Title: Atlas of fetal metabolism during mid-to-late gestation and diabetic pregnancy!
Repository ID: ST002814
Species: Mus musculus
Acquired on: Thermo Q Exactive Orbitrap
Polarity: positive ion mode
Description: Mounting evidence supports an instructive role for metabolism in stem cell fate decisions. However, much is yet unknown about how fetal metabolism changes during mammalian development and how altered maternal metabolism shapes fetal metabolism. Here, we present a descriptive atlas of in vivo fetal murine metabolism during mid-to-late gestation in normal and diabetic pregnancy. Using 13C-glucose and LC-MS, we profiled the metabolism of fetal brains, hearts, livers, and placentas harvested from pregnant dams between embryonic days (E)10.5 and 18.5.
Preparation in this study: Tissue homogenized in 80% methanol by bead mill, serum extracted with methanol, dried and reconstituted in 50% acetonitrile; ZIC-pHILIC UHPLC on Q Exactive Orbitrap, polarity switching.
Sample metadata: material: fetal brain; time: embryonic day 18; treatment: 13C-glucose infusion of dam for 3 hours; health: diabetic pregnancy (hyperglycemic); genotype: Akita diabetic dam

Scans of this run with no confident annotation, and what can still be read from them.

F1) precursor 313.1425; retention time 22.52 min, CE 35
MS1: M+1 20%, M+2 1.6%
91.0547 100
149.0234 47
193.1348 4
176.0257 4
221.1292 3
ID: Likely Benzyl butyl phthalate, CCCCOC(=O)c1ccccc1C(=O)OCc1ccccc1 or a close isomer (C19H20O4, [M+H]+). Estimated probability 0.86.
Peaks:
  m/z 149.0234 C8H5O3+ (C11H16O lost)
  m/z 91.0547 C7H7+
Chance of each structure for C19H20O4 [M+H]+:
  Benzyl butyl phthalate, CCCCOC(=O)c1ccccc1C(=O)OCc1ccccc1, p=86%
  other, p=14%

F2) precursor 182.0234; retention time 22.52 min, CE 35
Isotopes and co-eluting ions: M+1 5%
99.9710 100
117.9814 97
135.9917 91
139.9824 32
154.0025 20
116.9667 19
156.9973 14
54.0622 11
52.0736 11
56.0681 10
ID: Reads as inorganic or metal-containing ion. Estimated probability 0.80.

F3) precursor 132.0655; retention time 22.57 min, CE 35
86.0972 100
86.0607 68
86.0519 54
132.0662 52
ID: Ion formula C5H10NO3+; adduct and structure open. This scan alone may not settle the call. Much of the strong signal is not assigned to this ion. The spectrum may be mixed.

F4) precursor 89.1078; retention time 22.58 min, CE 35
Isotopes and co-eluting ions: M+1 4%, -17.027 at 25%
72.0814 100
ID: Tentative composition C4H13N2+. Estimated probability 0.73.
Peaks:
  m/z 72.0814 C4H10N+ (NH3 lost)
Chance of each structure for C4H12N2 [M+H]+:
  Putrescine, NCCCCN, p=14%
  1,1-Dimethylethylenediamine, CN(C)CCN, p=5%
  N-Ethylethylenediamine, CCNCCN, p=5%
  other, p=76%

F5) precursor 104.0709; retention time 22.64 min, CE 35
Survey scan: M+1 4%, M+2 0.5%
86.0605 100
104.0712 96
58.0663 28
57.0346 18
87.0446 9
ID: [M+H]+ of C4H9NO2; best candidate, uncertain: 3-aminoisobutanoic acid, CC(CN)C(=O)O. Estimated probability 0.62.
Peaks:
  m/z 104.0712 precursor
  m/z 87.0446 C4H7O2+ (NH3 lost)
  m/z 86.0605 C4H8NO+ (H2O lost)
Chance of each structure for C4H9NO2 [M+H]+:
  3-aminoisobutanoic acid, CC(CN)C(=O)O, p=62%
  other, p=38%

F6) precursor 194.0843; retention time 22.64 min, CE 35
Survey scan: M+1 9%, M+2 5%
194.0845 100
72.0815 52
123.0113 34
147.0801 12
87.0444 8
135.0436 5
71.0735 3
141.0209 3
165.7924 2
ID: Tentative composition C7H16NO3S+. Estimated probability 0.77.
Peaks:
  m/z 194.0845 precursor
  m/z 123.0113 C3H7O3S+ (C4H9N lost)
  m/z 87.0444 C4H7O2+ (C3H9NOS lost)
  m/z 72.0815 C4H10N+ (C3H6O3S lost)

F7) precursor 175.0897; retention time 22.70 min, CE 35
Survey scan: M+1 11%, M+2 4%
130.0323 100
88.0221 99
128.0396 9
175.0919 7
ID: C7H15N2OS+; most likely C7H14N2OS as [M+H]+. No structure assigned. Estimated probability 0.80.
Peaks:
  m/z 175.0919 precursor
  m/z 130.0323 C5H8NOS+ (C2H7N lost)
  m/z 88.0221 C3H6NS+ (C4H9NO lost)
Chance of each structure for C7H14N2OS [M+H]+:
  N,N-dimethylmorpholine-4-carbothioamide, CN(C)C(=S)N1CCOCC1, p=36%
  1,1,3-trimethyl-3-(2-oxopropyl)thiourea, CC(=O)CN(C)C(=S)N(C)C, p=7%
  other, p=57%

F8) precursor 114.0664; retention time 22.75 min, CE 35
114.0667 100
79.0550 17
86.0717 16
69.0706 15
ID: Tentative composition C4H8N3O+. This scan alone may not settle the call. The spectrum may be mixed.

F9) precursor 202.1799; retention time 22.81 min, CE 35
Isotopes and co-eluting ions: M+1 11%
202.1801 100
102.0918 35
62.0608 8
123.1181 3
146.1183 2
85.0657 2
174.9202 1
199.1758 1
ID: [M+H]+ of C11H23NO2, probably 4-Hydroxy-1-(2-hydroxyethyl)-2,2,6,6-tetramethylpiperidine, CC1(C)CC(O)CC(C)(C)N1CCO. Class: Piperidines. Estimated probability 0.78.
Peaks:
  m/z 202.1801 precursor
  m/z 146.1183 C7H16NO2+ (C4H8 lost)
  m/z 102.0918 C5H12NO+ (C6H12O lost)
  m/z 85.0657 C5H9O+ (C6H15NO lost)
  m/z 62.0608 C2H8NO+ (C9H16O lost)
Chance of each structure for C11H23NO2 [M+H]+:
  4-Hydroxy-1-(2-hydroxyethyl)-2,2,6,6-tetramethylpiperidine, CC1(C)CC(O)CC(C)(C)N1CCO, p=78%
  1-(2-hydroxyethyl)-2,2,5,6-tetramethylpiperidin-4-ol, CC1C(O)CC(C)(C)N(CCO)C1C, p=4%
  1-(2-hydroxyethyl)-2,2,5,5-tetramethylpiperidin-4-ol, CC1(C)CN(CCO)C(C)(C)CC1O, p=4%
  other, p=14%

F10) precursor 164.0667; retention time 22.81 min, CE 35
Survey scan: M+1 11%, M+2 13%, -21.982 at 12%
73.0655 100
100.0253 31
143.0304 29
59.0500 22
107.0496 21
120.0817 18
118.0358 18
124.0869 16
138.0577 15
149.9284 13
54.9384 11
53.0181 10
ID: Unassigned.

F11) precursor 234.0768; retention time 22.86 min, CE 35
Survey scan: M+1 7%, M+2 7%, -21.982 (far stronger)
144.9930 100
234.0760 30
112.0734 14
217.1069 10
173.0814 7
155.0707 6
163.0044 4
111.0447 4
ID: [M+Na]+ of C7H17NO4S; best candidate, uncertain: C[N+](C)(CCO)CCCS(=O)(=O)[O-]. Class: Organic sulfonic acids and derivatives. Estimated probability 0.59.
Peaks:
  m/z 234.0760 precursor
  m/z 144.9930 C3H6NaO3S+ (C4H11NO lost)
  m/z 112.0734 C4H11NNaO+ (C3H6O3S lost)
Chance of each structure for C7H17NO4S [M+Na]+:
  C[N+](C)(CCO)CCCS(=O)(=O)[O-], p=59%
  other, p=41%

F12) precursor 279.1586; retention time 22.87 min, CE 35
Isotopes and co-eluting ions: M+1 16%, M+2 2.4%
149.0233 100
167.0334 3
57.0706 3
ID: [M+H]+ of C16H22O4; best candidate, uncertain: MEHP, CCCCC(CC)COC(=O)c1ccccc1C(=O)O. Class: Benzene and substituted derivatives. Estimated probability 0.65.
Peaks:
  m/z 149.0233 C8H5O3+ (C8H18O lost)
Chance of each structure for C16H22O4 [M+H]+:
  MEHP, CCCCC(CC)COC(=O)c1ccccc1C(=O)O, p=65%
  Octyl hydrogen phthalate, CCCCCCCCOC(=O)c1ccccc1C(=O)O, p=4%
  other, p=31%

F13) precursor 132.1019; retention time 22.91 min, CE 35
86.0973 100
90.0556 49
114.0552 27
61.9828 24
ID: C6H14NO2+; most likely C6H13NO2 as [M+H]+. No structure assigned. Estimated probability 0.90. The spectrum may be mixed.
Peaks:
  m/z 90.0556 C3H8NO2+ (C3H6 lost)
  m/z 86.0973 C5H12N+ (CH2O2 lost)
Chance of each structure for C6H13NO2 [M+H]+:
  2-(propan-2-ylamino)propanoic acid, CC(C)NC(C)C(=O)O, p=23%
  2-(propylamino)propanoic acid, CCCNC(C)C(=O)O, p=7%
  Leucine, CC(C)CC(N)C(=O)O, p=3%
  other, p=67%

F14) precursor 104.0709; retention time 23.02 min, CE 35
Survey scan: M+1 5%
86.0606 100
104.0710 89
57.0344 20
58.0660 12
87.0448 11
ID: [M+H]+ of C4H9NO2; best candidate, uncertain: 3-aminoisobutanoic acid, CC(CN)C(=O)O. Estimated probability 0.62.
Peaks:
  m/z 104.0710 precursor
  m/z 87.0448 C4H7O2+ (NH3 lost)
  m/z 86.0606 C4H8NO+ (H2O lost)
  m/z 58.0660 C3H8N+ (CH2O2 lost)
  m/z 57.0344 C3H5O+ (CH5NO lost)
Chance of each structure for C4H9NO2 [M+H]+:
  3-aminoisobutanoic acid, CC(CN)C(=O)O, p=62%
  other, p=38%

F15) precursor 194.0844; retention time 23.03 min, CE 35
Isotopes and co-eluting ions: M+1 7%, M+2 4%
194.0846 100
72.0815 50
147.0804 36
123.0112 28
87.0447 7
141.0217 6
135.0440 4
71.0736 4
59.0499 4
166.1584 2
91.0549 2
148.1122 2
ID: C7H16NO3S+; most likely C7H17NO4S as [M+H-H2O]+. No structure assigned. This scan alone may not settle the call. Estimated probability 0.71.
Peaks:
  m/z 194.0846 precursor
  m/z 123.0112 C3H7O3S+ (C4H9N lost)
  m/z 87.0447 C4H7O2+ (C3H9NOS lost)
  m/z 72.0815 C4H10N+ (C3H6O3S lost)
  m/z 59.0499 C3H7O+ (C4H9NO2S lost)
Chance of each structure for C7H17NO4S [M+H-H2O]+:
  3-[2-hydroxypropyl(methyl)amino]propane-1-sulfonic acid, CC(O)CN(C)CCCS(=O)(=O)O, p=32%
  other, p=68%

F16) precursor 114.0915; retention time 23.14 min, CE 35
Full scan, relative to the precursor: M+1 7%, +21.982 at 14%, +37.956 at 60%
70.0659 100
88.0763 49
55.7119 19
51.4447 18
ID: C6H12NO+; most likely C6H11NO as [M+H]+. No structure assigned. Estimated probability 0.86.
Peaks:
  m/z 88.0763 C4H10NO+ (C2H2 lost)
  m/z 70.0659 C4H8N+ (C2H4O lost)
Chance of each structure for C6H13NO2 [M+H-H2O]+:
  4-(2-Hydroxyethyl)morpholine, OCCN1CCOCC1, p=16%
  other, p=84%
